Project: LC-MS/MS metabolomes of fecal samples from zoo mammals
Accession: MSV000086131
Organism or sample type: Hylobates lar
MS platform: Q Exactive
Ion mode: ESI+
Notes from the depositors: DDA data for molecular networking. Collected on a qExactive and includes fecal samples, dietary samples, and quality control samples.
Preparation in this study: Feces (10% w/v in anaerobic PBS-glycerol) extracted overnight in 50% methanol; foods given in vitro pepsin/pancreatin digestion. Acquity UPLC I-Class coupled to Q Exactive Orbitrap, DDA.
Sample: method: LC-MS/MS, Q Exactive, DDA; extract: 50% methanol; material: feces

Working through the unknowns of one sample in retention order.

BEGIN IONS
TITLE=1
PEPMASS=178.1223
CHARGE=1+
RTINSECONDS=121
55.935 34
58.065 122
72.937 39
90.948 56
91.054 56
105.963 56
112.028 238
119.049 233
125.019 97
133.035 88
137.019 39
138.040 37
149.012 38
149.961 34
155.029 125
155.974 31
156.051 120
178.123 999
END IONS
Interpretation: Best ion formula, uncertain: C11H16NO+.

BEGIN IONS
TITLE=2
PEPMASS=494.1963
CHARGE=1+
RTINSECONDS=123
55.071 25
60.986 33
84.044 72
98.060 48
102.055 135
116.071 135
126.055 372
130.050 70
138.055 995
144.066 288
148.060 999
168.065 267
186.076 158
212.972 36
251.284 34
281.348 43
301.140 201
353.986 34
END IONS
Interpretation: [M+H]+ of C19H31N3O12; a weak lead is CC(=O)NC1C(O)OC(CO)C(O)C1OC(C)C(=O)NC(C)C(=O)NC(CCC(=O)O)C(=O)O or something close to it.
Candidates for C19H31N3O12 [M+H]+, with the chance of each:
- CC(=O)NC1C(O)OC(CO)C(O)C1OC(C)C(=O)NC(C)C(=O)NC(CCC(=O)O)C(=O)O 58%
- not listed 42%
Fragment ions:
- 84.044 = C4H6NO+
- 98.060 = C5H8NO+
- 102.055 = C4H8NO2+
- 116.071 = C5H10NO2+
- 126.055 = C6H8NO2+
- 130.050 = C5H8NO3+
- 138.055 = C7H8NO2+
- 144.066 = C6H10NO3+
- 148.060 = C5H10NO4+
- 168.065 = C8H10NO3+
- 186.076 = C8H12NO4+
- 301.140 = C13H21N2O6+

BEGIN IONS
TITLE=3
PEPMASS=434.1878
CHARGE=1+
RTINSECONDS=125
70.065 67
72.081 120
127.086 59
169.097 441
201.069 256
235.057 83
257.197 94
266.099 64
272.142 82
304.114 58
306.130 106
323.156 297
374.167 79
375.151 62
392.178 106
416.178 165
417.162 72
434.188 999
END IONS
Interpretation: Likely formula C17H31N5O4S2 ([M+H]+, ion C17H32N5O4S2+). This scan alone may not settle the call.
Fragment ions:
- 70.065 = C4H8N+
- 72.081 = C4H10N+
- 127.086 = C6H11N2O+
- 169.097 = C8H13N2O2+
- 257.197 = C12H25N4O2+
- 266.099 = C9H20N3O2S2+
- 272.142 = C12H22N3O2S+
- 304.114 = C12H22N3O2S2+
- 306.130 = C12H24N3O2S2+
- 323.156 = C12H27N4O2S2+
- 374.167 = C15H28N5O2S2+ (C2H4O2 lost)
- 375.151 = C15H27N4O3S2+ (C2H5NO lost)
- 392.178 = C15H30N5O3S2+ (C2H2O lost)
- 416.178 = C17H30N5O3S2+ (H2O lost)
- 417.162 = C17H29N4O4S2+ (NH3 lost)
- 434.188 = C17H32N5O4S2+ (precursor)

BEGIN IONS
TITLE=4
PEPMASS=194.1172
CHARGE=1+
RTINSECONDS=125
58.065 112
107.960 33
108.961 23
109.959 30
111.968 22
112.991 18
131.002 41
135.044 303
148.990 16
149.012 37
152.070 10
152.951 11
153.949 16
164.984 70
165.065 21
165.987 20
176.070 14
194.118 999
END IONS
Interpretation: Best ion formula, uncertain: C11H16NO2+.
Candidates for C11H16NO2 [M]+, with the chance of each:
- (4-carboxyphenyl)methyl-trimethylazanium, C[N+](C)(C)Cc1ccc(C(=O)O)cc1 30%
- (3-carboxyphenyl)methyl-trimethylazanium, C[N+](C)(C)Cc1cccc(C(=O)O)c1 20%
- not listed 50%
Fragment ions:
- 58.065 = C3H8N+
- 135.044 = C8H7O2+ (C3H9N lost)
- 194.118 = C11H16NO2+ (precursor)

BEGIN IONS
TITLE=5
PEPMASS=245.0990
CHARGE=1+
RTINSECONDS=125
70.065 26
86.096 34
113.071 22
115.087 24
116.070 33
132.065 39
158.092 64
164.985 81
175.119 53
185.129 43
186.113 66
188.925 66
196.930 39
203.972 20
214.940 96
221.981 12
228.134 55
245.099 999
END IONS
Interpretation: Small ions: 116.070 C5H10NO2+, 113.071 C5H9N2O+, 86.096 C5H12N+. Possible markers: 86.096 (leucine or isoleucine immonium). No confident formula. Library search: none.

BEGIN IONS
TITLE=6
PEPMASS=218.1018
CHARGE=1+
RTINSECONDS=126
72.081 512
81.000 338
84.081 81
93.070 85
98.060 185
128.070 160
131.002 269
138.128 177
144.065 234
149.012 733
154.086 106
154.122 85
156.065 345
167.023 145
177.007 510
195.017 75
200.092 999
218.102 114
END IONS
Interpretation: Likely formula C9H15NO5 ([M+H]+, ion C9H16NO5+).
Fragment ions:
- 72.081 = C4H10N+
- 84.081 = C5H10N+
- 93.070 = C7H9+
- 98.060 = C5H8NO+
- 128.070 = C6H10NO2+ (C3H6O3 lost)
- 144.065 = C6H10NO3+ (C3H6O2 lost)
- 154.086 = C8H12NO2+ (CH2O2 + H2O lost)
- 156.065 = C7H10NO3+ (C2H6O2 lost)
- 200.092 = C9H14NO4+ (H2O lost)
- 218.102 = C9H16NO5+ (precursor)

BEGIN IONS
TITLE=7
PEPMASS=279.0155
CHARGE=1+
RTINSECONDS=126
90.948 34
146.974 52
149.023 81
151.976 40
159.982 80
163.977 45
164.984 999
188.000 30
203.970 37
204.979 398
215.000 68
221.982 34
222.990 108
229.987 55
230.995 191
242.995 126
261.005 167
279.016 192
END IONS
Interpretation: Precursor loses H2O to 261.005, 2 H2O to 242.995. Formula candidates: C12H8ClN2O4+, score 0.40; C11H8N2O5P+, score 0.19. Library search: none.

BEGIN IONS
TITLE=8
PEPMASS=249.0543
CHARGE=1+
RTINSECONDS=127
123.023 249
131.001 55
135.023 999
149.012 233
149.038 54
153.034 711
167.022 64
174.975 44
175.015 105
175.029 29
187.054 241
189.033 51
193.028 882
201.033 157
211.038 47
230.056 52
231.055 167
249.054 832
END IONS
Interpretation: Probably not a sample metabolite as such: calcium adduct ion, CaC10H13N2O3+.

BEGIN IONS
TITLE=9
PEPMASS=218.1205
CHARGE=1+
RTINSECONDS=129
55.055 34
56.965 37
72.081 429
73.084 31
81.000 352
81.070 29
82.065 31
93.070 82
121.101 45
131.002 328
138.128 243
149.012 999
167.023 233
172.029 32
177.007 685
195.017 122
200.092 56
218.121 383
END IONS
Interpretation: Best ion formula, uncertain: C10H20NO2S+. Some main peaks are unassigned, so the spectrum may be mixed.

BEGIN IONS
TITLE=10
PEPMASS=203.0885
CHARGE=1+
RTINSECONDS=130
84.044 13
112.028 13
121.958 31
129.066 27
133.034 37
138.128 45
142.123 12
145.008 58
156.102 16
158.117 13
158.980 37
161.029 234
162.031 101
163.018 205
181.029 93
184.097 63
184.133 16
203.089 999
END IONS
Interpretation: Best ion formula, uncertain: C7H16NaO5+. This ion alone may not settle the call.

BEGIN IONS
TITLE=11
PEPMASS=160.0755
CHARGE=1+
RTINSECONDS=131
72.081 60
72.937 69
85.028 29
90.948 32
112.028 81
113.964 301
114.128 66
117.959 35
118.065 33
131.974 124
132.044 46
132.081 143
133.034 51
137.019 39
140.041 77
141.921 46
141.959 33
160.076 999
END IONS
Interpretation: Composition C10H10NO+; not identified further. This scan alone may not settle the call.

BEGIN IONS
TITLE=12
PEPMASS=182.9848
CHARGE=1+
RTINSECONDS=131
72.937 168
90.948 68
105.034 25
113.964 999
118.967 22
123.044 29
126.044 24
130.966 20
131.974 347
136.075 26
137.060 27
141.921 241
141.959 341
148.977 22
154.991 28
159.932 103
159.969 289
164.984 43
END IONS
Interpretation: Likely inorganic or metal-containing ion.

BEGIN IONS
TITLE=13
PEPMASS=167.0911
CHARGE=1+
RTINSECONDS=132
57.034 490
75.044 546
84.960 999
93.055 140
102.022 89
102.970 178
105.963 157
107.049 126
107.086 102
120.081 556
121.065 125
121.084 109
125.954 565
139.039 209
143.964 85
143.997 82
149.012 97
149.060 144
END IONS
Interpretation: Small ions: 93.055 C3H9O3+, 75.044 C3H7O2+. No confident formula. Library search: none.

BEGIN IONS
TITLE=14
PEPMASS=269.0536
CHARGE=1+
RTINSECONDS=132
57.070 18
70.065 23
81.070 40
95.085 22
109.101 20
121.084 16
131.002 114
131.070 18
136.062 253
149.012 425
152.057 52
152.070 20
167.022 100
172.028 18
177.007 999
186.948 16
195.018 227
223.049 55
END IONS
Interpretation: Likely metal adduct ion. This scan alone may not settle the call.

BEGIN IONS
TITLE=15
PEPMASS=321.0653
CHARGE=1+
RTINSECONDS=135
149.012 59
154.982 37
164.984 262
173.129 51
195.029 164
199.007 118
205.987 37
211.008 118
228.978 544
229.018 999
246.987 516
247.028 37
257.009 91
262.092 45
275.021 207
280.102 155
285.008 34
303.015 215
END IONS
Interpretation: Probably not a sample metabolite as such: iron adduct ion, FeC15H18N2ONa+. This scan alone may not settle the call.

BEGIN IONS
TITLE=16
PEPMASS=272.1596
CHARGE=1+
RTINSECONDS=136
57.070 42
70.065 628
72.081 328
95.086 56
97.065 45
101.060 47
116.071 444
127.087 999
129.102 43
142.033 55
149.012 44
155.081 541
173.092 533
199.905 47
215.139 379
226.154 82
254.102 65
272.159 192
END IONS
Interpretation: [M+H]+ of C12H21N3O4; a weak lead is Gly-Pro-Val, CC(C)C(NC(=O)C1CCCN1C(=O)CN)C(=O)O or something close to it. Likely class: Polypeptides.
Candidates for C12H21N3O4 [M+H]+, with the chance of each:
- Gly-Pro-Val, CC(C)C(NC(=O)C1CCCN1C(=O)CN)C(=O)O 65%
- not listed 35%
Fragment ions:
- 57.070 = C4H9+
- 70.065 = C4H8N+
- 72.081 = C4H10N+
- 95.086 = C7H11+
- 97.065 = C6H9O+
- 101.060 = C5H9O2+
- 116.071 = C5H10NO2+
- 127.087 = C6H11N2O+
- 129.102 = C6H13N2O+
- 155.081 = C7H11N2O2+
- 173.092 = C7H13N2O3+ (C5H9NO lost)
- 215.139 = C10H19N2O3+ (C2H3NO lost)
- 272.159 = C12H22N3O4+ (precursor)

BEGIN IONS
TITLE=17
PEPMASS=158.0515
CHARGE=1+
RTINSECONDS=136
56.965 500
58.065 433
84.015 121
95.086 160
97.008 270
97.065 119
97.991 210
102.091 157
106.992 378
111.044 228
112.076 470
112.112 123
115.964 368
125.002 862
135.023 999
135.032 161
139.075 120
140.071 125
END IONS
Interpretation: Small ions: 112.076 C6H10NO+, 97.065 C6H9O+. No confident formula. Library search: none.

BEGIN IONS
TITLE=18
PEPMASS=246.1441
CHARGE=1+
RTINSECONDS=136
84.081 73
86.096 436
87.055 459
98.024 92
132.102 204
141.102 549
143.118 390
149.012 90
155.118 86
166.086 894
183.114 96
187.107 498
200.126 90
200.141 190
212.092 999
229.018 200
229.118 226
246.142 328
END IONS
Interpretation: Likely formula C10H19N3O4 ([M+H]+, ion C10H20N3O4+). Likely class: Carboxylic acids and derivatives.
Candidates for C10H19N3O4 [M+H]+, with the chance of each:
- Asparaginyl-Isoleucine, CCC(C)C(NC(=O)C(N)CC(N)=O)C(=O)O 18%
- Asn-Leu, CC(C)CC(NC(=O)C(N)CC(N)=O)C(=O)O 4%
- not listed 78%
Fragment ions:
- 84.081 = C5H10N+
- 86.096 = C5H12N+
- 87.055 = C3H7N2O+
- 98.024 = C4H4NO2+
- 132.102 = C6H14NO2+
- 141.102 = C7H13N2O+
- 143.118 = C7H15N2O+
- 155.118 = C8H15N2O+ (C2H5NO3 lost)
- 166.086 = C9H12NO2+ (CH8N2O2 lost)
- 183.114 = C9H15N2O2+ (CH5NO2 lost)
- 187.107 = C8H15N2O3+ (C2H5NO lost)
- 229.118 = C10H17N2O4+ (NH3 lost)
- 246.142 = C10H20N3O4+ (precursor)

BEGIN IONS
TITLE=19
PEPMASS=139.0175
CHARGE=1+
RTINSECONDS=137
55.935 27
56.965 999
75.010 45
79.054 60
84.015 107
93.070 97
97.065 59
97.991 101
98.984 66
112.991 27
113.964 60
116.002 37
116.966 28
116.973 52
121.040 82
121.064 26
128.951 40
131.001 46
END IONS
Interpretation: Probably not a sample metabolite as such: calcium adduct ion, CaC4H7N2O+.

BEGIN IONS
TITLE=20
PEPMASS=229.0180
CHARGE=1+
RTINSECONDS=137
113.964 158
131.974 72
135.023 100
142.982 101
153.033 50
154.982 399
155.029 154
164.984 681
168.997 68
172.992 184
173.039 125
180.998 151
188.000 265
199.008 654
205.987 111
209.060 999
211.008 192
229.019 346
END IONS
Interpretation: Probably not a sample metabolite as such: iron adduct ion, FeC5H17O4S+. This scan alone may not settle the call.

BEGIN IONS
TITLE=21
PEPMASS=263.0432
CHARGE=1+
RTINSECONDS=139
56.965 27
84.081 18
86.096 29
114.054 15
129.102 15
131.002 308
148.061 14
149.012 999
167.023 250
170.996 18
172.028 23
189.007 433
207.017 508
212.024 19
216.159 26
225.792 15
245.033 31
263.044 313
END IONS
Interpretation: Likely metal adduct ion.

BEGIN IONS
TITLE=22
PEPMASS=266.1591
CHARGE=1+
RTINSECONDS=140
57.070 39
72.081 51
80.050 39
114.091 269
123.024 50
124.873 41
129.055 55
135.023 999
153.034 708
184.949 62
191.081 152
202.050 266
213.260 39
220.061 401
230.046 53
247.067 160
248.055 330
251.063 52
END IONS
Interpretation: Small ions: 114.091 C6H12NO+, 72.081 C4H10N+. No confident formula. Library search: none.

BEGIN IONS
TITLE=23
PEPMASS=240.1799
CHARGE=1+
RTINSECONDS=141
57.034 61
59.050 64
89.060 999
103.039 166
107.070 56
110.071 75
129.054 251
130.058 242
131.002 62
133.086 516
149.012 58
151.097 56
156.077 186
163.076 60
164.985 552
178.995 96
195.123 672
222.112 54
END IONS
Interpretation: Likely formula C10H22O5 ([M+NH4]+, ion C10H26NO5+). Likely class: Organooxygen compounds. This scan alone may not settle the call.
Candidates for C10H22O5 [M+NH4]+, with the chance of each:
- 3,6,9,12-Tetraoxatetradecan-1-ol, CCOCCOCCOCCOCCO 39%
- not listed 61%
Fragment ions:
- 57.034 = C3H5O+
- 59.050 = C3H7O+
- 89.060 = C4H9O2+
- 103.039 = C4H7O3+
- 107.070 = C4H11O3+
- 129.054 = C6H9O3+
- 151.097 = C6H15O4+ (C4H11NO lost)
- 195.123 = C8H19O5+ (C2H7N lost)

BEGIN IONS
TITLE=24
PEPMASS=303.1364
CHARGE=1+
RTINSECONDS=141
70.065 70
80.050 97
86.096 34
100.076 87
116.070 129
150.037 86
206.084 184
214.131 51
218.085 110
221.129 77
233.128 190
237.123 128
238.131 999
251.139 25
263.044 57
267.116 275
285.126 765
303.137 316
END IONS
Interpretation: Precursor loses H2O to 285.126, 2 H2O to 267.116. Formula candidates: C13H23N2O4S+, score 0.72. If right, neutral C13H22N2O4S, [M+H]+. Assuming C13H23N2O4S+: fragments: 285.126 C13H21N2O3S+, 267.116 C13H19N2O2S+, 237.123 C12H17N2O3+, 233.128 C13H17N2O2+, 221.129 C12H17N2O2+, 218.085 C9H16NO3S+, 206.084 C8H16NO3S+, 150.037 C8H8NS+, 116.070 C5H10NO2+, 100.076 C5H10NO+, 80.050 C5H6N+, 70.065 C4H8N+. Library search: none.

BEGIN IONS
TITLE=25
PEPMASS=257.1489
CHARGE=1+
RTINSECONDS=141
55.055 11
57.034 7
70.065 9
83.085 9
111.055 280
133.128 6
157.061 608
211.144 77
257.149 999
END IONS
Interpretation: Best ion formula, uncertain: C12H21N2O4+.
Fragment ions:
- 111.055 = C5H7N2O+
- 157.061 = C6H9N2O3+
- 211.144 = C11H19N2O2+ (CH2O2 lost)
- 257.149 = C12H21N2O4+ (precursor)
